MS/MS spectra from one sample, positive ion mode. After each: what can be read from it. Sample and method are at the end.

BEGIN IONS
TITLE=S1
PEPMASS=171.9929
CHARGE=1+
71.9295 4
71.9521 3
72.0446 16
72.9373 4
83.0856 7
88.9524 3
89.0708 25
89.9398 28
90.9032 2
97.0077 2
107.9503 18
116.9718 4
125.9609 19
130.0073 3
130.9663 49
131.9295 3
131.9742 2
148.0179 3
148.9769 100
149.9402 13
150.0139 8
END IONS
Reads as inorganic or metal-containing ion. Eluted at 197 s.

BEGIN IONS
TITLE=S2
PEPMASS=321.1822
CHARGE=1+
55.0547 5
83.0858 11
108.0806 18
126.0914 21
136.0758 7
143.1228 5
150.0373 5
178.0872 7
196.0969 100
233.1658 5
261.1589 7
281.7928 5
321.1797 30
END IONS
Tentative composition C17H25N2O4+. Eluted at 189 s.
Fragment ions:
- 321.1797 C17H25N2O4+ (precursor)
- 261.1589 C15H21N2O2+ loss of C2H4O2
- 196.0969 C10H14NO3+
- 178.0872 C10H12NO2+
- 136.0758 C8H10NO+
- 126.0914 C7H12NO+
- 108.0806 C7H10N+
- 83.0858 C6H11+
- 55.0547 C4H7+

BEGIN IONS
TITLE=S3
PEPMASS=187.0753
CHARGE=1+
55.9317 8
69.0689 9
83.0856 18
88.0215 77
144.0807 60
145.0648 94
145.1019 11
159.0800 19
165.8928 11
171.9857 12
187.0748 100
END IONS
The ion is C12H11O2+. Eluted at 197 s.

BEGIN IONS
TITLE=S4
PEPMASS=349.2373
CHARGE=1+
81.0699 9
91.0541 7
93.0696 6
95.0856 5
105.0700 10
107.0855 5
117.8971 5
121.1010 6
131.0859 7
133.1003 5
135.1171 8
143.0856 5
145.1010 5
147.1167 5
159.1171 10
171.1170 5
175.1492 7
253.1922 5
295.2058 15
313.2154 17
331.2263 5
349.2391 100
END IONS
Precursor loses H2O to 331.2263, 2 H2O to 313.2154, 3 H2O to 295.2058. Low-mass fragments fit 171.1170 C13H15+, 159.1171 C12H15+, 147.1167 C11H15+, 145.1010 C11H13+, 143.0856 C11H11+, 135.1171 C10H15+, 131.0859 C10H11+, 121.1010 C9H13+, 107.0855 C8H11+, 105.0700 C8H9+, 95.0856 C7H11+, 93.0696 C7H9+, 91.0541 C7H7+, 81.0699 C6H9+. Possible markers: 91.0541 (benzyl or tropylium). Eluted at 177 s.

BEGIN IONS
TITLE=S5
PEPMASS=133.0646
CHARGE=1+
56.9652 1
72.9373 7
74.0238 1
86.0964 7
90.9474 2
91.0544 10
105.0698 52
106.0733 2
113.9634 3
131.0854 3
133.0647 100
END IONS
Precursor loses CO to 105.0698, C2H2O to 91.0544. Low-mass fragments fit 105.0698 C8H9+, 91.0544 C7H7+, 86.0964 C5H12N+. Possible markers: 91.0544 (benzyl or tropylium). Eluted at 197 s.

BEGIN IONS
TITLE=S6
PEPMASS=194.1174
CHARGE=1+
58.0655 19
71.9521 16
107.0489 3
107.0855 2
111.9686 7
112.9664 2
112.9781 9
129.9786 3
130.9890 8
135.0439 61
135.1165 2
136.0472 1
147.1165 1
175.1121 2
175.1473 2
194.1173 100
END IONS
C11H16NO2+; most likely C11H16NO2 as [M]+. No structure assigned. Eluted at 201 s.
Fragment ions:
- 194.1173 C11H16NO2+ (precursor)
- 135.0439 C8H7O2+ loss of C3H9N
- 107.0489 C7H7O+ loss of C4H9NO
- 58.0655 C3H8N+
Candidates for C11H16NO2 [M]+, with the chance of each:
- (4-carboxyphenyl)methyl-trimethylazanium, C[N+](C)(C)Cc1ccc(C(=O)O)cc1 (0.48)
- (3-carboxyphenyl)methyl-trimethylazanium, C[N+](C)(C)Cc1cccc(C(=O)O)c1 (0.03)
- other (0.49)

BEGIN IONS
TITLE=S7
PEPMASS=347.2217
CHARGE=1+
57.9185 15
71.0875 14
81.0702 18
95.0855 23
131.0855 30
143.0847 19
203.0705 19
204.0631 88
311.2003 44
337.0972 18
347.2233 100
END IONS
Tentative composition C21H31O4+. Eluted at 186 s.
Fragment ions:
- 347.2233 C21H31O4+ (precursor)
- 311.2003 C21H27O2+ loss of 2 H2O
- 203.0705 C12H11O3+
- 143.0847 C11H11+
- 131.0855 C10H11+
- 95.0855 C7H11+
- 81.0702 C6H9+
Candidates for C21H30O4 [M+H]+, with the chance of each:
- CC12CCC(O)CC1=CCC1C2CCC2(C)C(O)C(=CC(=O)O)CC12 (0.09)
- CC12CCC(O)CC1CCC1C2CCC2(C)C3CCC12OC(=O)C3=O (0.05)
- other (0.86)

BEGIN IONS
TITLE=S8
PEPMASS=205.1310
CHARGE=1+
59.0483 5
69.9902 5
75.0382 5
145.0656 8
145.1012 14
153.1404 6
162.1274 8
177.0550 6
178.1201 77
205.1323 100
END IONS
The ion is C10H18N2NaO+. A better scan would help confirm this. Eluted at 200 s.
Fragment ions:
- 205.1323 C10H18N2NaO+ (precursor)
- 178.1201 C9H17NNaO+ loss of HCN
- 59.0483 C3H7O+

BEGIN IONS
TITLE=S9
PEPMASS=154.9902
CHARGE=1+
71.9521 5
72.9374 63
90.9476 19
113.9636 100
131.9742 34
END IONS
Reads as inorganic or metal-containing ion. Eluted at 188 s.

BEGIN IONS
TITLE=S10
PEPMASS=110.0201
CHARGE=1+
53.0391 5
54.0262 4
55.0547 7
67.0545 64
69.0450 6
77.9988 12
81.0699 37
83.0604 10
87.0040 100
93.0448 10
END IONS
Probably not a sample metabolite as such: magnesium adduct ion, MgC2H4N3O+. A better scan would help confirm this. Eluted at 192 s.

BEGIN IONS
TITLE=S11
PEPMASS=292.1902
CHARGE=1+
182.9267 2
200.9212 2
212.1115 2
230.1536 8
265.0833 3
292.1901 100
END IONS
C17H26NO3+; most likely C17H25NO3 as [M+H]+. No structure assigned. Eluted at 194 s.

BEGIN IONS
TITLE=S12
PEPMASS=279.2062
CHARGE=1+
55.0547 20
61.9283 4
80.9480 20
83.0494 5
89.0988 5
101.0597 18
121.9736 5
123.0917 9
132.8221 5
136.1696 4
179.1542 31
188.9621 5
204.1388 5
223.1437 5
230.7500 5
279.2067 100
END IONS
Tentative composition C16H27N2O2+. Eluted at 199 s.
Fragment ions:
- 279.2067 C16H27N2O2+ (precursor)
- 223.1437 C12H19N2O2+ loss of C4H8
- 204.1388 C13H18NO+ loss of C3H9NO
- 179.1542 C11H19N2+
- 123.0917 C7H11N2+
- 101.0597 C5H9O2+
- 83.0494 C5H7O+
- 55.0547 C4H7+

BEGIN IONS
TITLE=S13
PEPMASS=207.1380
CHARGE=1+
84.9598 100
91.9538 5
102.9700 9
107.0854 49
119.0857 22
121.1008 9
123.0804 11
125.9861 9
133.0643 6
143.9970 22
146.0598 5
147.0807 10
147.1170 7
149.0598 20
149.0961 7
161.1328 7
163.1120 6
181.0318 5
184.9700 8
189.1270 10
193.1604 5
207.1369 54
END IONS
Tentative composition C13H19O2+. Eluted at 191 s.

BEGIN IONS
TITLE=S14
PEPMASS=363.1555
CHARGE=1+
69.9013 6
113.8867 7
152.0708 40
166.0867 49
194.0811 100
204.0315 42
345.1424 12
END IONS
Tentative composition C18H23N2O6+. Eluted at 174 s.
Fragment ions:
- 194.0811 C10H12NO3+
- 166.0867 C9H12NO2+
- 152.0708 C8H10NO2+

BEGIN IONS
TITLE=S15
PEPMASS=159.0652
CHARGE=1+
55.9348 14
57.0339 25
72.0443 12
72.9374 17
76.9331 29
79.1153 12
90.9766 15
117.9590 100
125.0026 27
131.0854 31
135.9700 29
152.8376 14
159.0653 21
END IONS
Tentative composition C7H11O4+. A better scan would help confirm this. Eluted at 181 s.

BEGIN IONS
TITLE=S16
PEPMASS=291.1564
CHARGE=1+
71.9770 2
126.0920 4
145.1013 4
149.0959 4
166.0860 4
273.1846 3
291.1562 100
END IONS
Tentative composition C15H24NaO4+. A better scan would help confirm this. Eluted at 189 s.

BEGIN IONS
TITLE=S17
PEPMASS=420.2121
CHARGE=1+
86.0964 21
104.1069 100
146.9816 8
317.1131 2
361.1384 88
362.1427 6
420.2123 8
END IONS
Tentatively the lipid LPC 9:0 (C17H36NO7P, [M+Na]+). Eluted at 175 s.
Fragment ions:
- 420.2123 C17H36NNaO7P+ (precursor)
- 361.1384 C14H27NaO7P+ loss of C3H9N
- 146.9816 C2H5NaO4P+
- 104.1069 C5H14NO+
- 86.0964 C5H12N+

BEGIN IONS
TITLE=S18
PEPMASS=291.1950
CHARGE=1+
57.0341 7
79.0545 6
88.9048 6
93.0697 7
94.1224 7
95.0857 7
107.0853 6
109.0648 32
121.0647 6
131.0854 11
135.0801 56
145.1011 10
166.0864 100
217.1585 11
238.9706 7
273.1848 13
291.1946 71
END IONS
Tentative composition C18H27O3+. Eluted at 183 s.
Fragment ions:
- 291.1946 C18H27O3+ (precursor)
- 273.1848 C18H25O2+ loss of H2O
- 217.1585 C15H21O+ loss of C3H6O2
- 145.1011 C11H13+
- 135.0801 C9H11O+
- 131.0854 C10H11+
- 121.0647 C8H9O+
- 109.0648 C7H9O+
- 107.0853 C8H11+
- 95.0857 C7H11+
- 93.0697 C7H9+
- 79.0545 C6H7+
- 57.0341 C3H5O+

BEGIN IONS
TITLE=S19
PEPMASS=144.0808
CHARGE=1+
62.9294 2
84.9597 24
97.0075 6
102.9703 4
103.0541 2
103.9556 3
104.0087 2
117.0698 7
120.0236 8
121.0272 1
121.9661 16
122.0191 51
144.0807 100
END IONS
The ion is C10H10N+. This ion alone may not settle the call. Eluted at 190 s.

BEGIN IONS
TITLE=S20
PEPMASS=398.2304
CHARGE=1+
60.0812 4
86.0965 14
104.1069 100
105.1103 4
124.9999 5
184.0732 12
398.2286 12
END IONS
Probably LPC 9:0, C17H36NO7P, as [M+H]+. Eluted at 176 s.
Fragment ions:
- 398.2286 C17H37NO7P+ (precursor)
- 184.0732 C5H15NO4P+
- 124.9999 C2H6O4P+
- 104.1069 C5H14NO+
- 86.0965 C5H12N+

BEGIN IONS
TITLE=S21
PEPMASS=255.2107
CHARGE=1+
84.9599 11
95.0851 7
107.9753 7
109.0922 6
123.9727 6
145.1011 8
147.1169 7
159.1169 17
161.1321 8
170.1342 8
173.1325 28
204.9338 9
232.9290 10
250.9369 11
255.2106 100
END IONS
Tentatively androst-5-en-3beta,17beta-diol, CC12CCC(O)CC1=CCC1C2CCC2(C)C(O)CCC12 or a related isomer (C19H30O2, [M+H-2H2O]+). Class: Steroids and steroid derivatives. A better scan would help confirm this. Eluted at 175 s.
Fragment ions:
- 255.2106 C19H27+ (precursor)
- 173.1325 C13H17+ loss of C6H10
- 161.1321 C12H17+ loss of C7H10
- 159.1169 C12H15+ loss of C7H12
- 147.1169 C11H15+
- 145.1011 C11H13+
- 95.0851 C7H11+
Candidates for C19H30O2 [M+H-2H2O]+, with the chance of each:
- androst-5-en-3beta,17beta-diol, CC12CCC(O)CC1=CCC1C2CCC2(C)C(O)CCC12 (0.36)
- CC12C=CCC1C1C(O)CC3CC(O)CCC3(C)C1CC2 (0.12)
- Cetadiol, CC12CCC3C(CC=C4CC(O)CCC43C)C1CC(O)C2 (0.05)
- other (0.47)

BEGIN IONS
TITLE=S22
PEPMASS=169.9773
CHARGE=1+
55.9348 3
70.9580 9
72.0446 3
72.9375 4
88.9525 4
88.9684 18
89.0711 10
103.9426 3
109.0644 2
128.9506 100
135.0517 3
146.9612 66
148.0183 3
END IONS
Reads as inorganic or metal-containing ion. Eluted at 184 s.

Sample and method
Organism: Rattus
MS platform: Q Exactive
Preparation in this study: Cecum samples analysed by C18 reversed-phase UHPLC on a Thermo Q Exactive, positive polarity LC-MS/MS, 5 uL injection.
Material: cecum
Method: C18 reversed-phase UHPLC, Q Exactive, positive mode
Dataset: SEED - Rat Cecum
Repository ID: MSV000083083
